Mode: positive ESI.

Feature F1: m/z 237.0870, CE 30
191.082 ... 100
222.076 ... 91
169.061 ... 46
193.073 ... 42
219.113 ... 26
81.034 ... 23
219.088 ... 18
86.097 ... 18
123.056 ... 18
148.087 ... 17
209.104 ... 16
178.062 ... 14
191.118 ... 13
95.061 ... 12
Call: C11H13N2O4+; most likely C11H12N2O4 as [M+H]+. No structure assigned.

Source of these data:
Instrument: Thermo Orbitrap Exploris 480
Preparation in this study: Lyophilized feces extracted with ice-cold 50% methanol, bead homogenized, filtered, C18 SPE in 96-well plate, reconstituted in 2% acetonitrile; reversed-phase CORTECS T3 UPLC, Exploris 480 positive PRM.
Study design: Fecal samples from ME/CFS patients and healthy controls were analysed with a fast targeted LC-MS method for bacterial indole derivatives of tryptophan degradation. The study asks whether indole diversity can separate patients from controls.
Clinical group: healthy control
Material: feces
Extract: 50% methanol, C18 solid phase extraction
Sample: chromatography: Reversed phase; CORTECS UPLC T3 (50 x 2.1mm, 1.6um)
Study: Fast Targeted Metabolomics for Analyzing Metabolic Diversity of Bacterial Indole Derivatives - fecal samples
